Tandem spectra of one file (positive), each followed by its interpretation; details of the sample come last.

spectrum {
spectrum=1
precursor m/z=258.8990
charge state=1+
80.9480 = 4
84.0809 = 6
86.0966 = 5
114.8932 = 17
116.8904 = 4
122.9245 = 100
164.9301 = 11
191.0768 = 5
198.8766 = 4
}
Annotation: Likely inorganic or metal-containing ion. tR 0.3 min.

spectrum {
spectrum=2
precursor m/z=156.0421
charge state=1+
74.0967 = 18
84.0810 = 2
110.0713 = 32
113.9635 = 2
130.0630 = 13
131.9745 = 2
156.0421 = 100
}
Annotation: Likely inorganic or metal-containing ion. This scan alone may not settle the call. tR 0.2 min.

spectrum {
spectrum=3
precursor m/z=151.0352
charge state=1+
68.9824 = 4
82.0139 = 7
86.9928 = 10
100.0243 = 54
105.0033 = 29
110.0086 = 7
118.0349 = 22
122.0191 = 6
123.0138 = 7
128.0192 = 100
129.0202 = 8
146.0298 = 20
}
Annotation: Reads as magnesium adduct ion (MgC5H7N2O2+). tR 0.2 min.

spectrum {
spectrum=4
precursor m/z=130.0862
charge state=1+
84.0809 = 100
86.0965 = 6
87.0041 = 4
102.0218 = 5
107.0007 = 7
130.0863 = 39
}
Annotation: Ion C6H12NO2+, likely [M+H]+ of C6H11NO2; structure open. This scan alone may not settle the call. tR 0.2 min.
Peak formulas, by exact mass: 84.0809 C5H10N+ (loss of CH2O2) | 86.0965 C5H12N+ (loss of CO2) | 130.0863 C6H12NO2+ (precursor)
Candidates for C6H11NO2 [M+H]+, with the chance of each: Pipecolic acid, O=C(O)C1CCCCN1: 30% | N-Methyl-L-proline, CN1CCCC1C(=O)O: 3% | 4-Methyl-2-pyroolidine carboxylic acid, CC1CNC(C(=O)O)C1: 3% | other: 64%

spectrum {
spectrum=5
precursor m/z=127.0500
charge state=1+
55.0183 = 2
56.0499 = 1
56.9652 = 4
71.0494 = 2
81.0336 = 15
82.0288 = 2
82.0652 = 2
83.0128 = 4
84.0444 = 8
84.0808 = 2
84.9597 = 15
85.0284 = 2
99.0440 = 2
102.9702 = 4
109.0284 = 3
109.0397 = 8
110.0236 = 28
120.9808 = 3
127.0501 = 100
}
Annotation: Tentatively Thymine, Cc1cnc(O)nc1O (C5H6N2O2, [M+H]+). tR 0.4 min.
Peak formulas, by exact mass: 55.0183 C3H3O+ (loss of C2H4N2O) | 56.0499 C3H6N+ (loss of C2HNO2) | 71.0494 C4H7O+ (loss of CN2O) | 82.0288 C4H4NO+ (loss of CH3NO) | 83.0128 C4H3O2+ (loss of CH4N2) | 84.0444 C4H6NO+ (loss of HNCO) | 85.0284 C4H5O2+ (loss of CH2N2) | 109.0397 C5H5N2O+ (loss of H2O) | 110.0236 C5H4NO2+ (loss of NH3) | 127.0501 C5H7N2O2+ (precursor)
Candidates for C5H6N2O2 [M+H]+, with the chance of each: Thymine, Cc1cnc(O)nc1O: 65% | other: 35%

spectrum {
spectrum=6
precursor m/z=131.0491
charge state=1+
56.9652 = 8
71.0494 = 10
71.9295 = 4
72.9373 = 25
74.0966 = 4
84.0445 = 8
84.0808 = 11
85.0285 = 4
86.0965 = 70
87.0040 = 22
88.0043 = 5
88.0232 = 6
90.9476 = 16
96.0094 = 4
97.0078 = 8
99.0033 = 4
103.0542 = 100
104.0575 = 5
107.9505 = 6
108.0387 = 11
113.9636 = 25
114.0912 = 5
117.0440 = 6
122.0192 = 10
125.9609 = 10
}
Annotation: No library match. No confident formula. Mass differences fit CO to 103.0542. By mass alone: 117.0440 C7H5N2+, 103.0542 C8H7+, 84.0808 C5H10N+. tR 0.5 min.

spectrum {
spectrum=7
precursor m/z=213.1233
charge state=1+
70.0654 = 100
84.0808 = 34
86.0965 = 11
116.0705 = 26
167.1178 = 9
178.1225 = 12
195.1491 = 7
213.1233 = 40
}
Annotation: [M+H]+ of C10H16N2O3; probably Pro-Pro, O=C(O)C1CCCN1C(=O)C1CCCN1 or a near isomer. Class: Carboxylic acids and derivatives. tR 0.4 min.
Peak formulas, by exact mass: 70.0654 C4H8N+ | 84.0808 C5H10N+ | 86.0965 C5H12N+ | 116.0705 C5H10NO2+ (loss of C5H7NO) | 167.1178 C9H15N2O+ (loss of CH2O2) | 213.1233 C10H17N2O3+ (precursor)
Candidates for C10H16N2O3 [M+H]+, with the chance of each: Pro-Pro, O=C(O)C1CCCN1C(=O)C1CCCN1: 74% | other: 26%

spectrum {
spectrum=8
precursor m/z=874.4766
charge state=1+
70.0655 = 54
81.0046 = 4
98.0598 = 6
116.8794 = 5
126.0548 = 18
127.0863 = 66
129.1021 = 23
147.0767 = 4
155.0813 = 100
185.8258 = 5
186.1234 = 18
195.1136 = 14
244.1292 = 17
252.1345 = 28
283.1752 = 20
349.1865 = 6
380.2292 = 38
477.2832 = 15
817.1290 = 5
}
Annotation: Ion C40H64N11O11+, likely [M+H]+ of C40H63N11O11; structure open. Class: Polypeptides. tR 0.5 min.
Peak formulas, by exact mass: 70.0655 C4H8N+ | 98.0598 C5H8NO+ | 126.0548 C6H8NO2+ | 127.0863 C6H11N2O+ | 129.1021 C6H13N2O+ | 147.0767 C5H11N2O3+ | 155.0813 C7H11N2O2+ | 186.1234 C8H16N3O2+ | 195.1136 C10H15N2O2+ | 244.1292 C10H18N3O4+ | 252.1345 C12H18N3O3+ | 283.1752 C12H27O7+
Candidates for C40H63N11O11 [M+H]+, with the chance of each: NCCCCC(NC(=O)CNC(=O)C1CCCN1C(=O)C1CCCN1C(=O)C1CCCN1C(=O)C1CCCN1C(=O)CN)C(=O)N1CCCC1C(=O)NC(CCC(N)=O)C(=O)O (in silico): 14% | other: 86%

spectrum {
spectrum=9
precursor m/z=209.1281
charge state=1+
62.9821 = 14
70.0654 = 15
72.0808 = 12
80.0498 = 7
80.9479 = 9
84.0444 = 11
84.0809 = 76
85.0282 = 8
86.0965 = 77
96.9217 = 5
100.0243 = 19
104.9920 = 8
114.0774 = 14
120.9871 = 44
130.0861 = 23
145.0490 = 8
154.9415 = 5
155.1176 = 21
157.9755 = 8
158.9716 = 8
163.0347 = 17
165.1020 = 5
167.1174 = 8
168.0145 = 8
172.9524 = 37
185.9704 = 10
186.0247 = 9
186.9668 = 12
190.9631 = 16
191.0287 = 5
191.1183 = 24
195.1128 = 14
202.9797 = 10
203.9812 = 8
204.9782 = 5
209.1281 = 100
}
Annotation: Best ion formula, uncertain: C11H17N2O2+. tR 0.3 min.
Peak formulas, by exact mass: 70.0654 C4H8N+ | 72.0808 C4H10N+ | 80.0498 C5H6N+ | 84.0444 C4H6NO+ | 84.0809 C5H10N+ | 85.0282 C4H5O2+ | 86.0965 C5H12N+ | 130.0861 C6H12NO2+ (loss of C5H5N) | 155.1176 C8H15N2O+ (loss of C3H2O) | 165.1020 C9H13N2O+ (loss of C2H4O) | 167.1174 C9H15N2O+ (loss of C2H2O) | 191.1183 C11H15N2O+ (loss of H2O) | 195.1128 C10H15N2O2+ (loss of CH2) | 209.1281 C11H17N2O2+ (precursor)

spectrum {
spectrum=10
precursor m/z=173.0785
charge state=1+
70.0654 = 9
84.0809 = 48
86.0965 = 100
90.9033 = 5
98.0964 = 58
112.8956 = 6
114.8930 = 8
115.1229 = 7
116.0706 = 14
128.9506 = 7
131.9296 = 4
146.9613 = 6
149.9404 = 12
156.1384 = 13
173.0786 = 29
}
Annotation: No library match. No confident formula. By mass alone: 116.0706 C5H10NO2+, 70.0654 C4H8N+. tR 0.3 min.

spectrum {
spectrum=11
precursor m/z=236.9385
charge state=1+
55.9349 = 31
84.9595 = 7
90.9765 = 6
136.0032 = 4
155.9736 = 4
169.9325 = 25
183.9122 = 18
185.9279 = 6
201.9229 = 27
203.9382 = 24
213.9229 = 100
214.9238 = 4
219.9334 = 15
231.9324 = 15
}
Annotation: Likely inorganic or metal-containing ion. tR 0.1 min.

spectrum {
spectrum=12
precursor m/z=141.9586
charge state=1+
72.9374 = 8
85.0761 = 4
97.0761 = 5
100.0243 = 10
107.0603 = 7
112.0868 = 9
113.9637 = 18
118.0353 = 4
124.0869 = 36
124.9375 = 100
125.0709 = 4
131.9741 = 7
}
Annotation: Likely inorganic or metal-containing ion. This scan alone may not settle the call. tR 0.2 min.

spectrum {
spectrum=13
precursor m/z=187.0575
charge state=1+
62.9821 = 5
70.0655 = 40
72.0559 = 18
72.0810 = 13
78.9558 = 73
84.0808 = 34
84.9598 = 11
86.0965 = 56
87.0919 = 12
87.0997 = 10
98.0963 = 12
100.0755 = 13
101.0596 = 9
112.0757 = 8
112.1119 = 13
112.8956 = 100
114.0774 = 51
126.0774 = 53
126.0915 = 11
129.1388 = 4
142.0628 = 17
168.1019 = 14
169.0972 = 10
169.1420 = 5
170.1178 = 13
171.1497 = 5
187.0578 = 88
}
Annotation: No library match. No confident formula. By mass alone: 101.0596 C5H9O2+, 72.0559 C2H6N3+. tR 0.3 min.

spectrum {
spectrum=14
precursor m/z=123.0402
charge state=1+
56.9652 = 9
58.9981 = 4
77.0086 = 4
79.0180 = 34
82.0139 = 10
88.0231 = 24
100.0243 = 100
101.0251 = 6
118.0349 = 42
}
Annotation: Reads as magnesium adduct ion (MgC4H7N2O+). This scan alone may not settle the call. tR 0.2 min.

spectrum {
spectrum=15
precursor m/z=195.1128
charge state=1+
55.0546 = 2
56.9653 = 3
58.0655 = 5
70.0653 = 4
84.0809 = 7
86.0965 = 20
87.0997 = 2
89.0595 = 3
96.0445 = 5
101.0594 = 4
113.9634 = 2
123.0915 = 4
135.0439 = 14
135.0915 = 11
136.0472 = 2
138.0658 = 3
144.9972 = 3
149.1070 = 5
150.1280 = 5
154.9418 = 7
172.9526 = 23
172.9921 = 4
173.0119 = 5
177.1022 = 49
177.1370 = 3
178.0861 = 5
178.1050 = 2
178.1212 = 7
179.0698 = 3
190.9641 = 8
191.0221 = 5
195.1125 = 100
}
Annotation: Ion C10H15N2O2+, likely [M+H]+ of C10H14N2O2; structure open. tR 0.4 min.
Peak formulas, by exact mass: 55.0546 C4H7+ | 58.0655 C3H8N+ | 70.0653 C4H8N+ | 84.0809 C5H10N+ | 86.0965 C5H12N+ | 96.0445 C5H6NO+ (loss of C5H9NO) | 101.0594 C5H9O2+ (loss of C5H6N2) | 123.0915 C7H11N2+ (loss of C3H4O2) | 135.0439 C8H7O2+ (loss of C2H8N2) | 135.0915 C8H11N2+ (loss of C2H4O2) | 149.1070 C9H13N2+ (loss of CH2O2) | 177.1022 C10H13N2O+ (loss of H2O) | 178.0861 C10H12NO2+ (loss of NH3) | 195.1125 C10H15N2O2+ (precursor)
Candidates, with the chance of each: MDAI, NC1Cc2cc3c(cc2C1)OCO3 as [M+NH4]+: 8% | Laccarin, CC(O)=C1C(O)=NC2C1=NCCC2C as [M+H]+: 4% | other: 88%

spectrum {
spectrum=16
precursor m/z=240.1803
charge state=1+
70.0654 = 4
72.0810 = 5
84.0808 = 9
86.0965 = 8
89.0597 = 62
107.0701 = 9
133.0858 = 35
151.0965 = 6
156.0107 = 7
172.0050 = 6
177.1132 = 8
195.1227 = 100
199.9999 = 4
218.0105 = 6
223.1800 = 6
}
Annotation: Likely 3,6,9,12-Tetraoxatetradecan-1-ol, CCOCCOCCOCCOCCO (C10H22O5, [M+NH4]+). Class: Organooxygen compounds. tR 0.5 min.
Peak formulas, by exact mass: 89.0597 C4H9O2+ | 107.0701 C4H11O3+ | 151.0965 C6H15O4+ (loss of C4H11NO) | 195.1227 C8H19O5+ (loss of C2H7N)
Candidates for C10H22O5 [M+NH4]+, with the chance of each: 3,6,9,12-Tetraoxatetradecan-1-ol, CCOCCOCCOCCOCCO: 71% | other: 29%

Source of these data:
Organism or sample type: Homo sapiens
MS platform: Q Exactive
Preparation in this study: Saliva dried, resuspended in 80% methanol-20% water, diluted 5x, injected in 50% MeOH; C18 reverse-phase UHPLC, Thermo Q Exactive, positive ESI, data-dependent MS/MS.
Material: saliva
Extract: 80% methanol
Time: 16:00 h
Title: SEED - Saliva Dataset
Tags: saliva, human, SEED
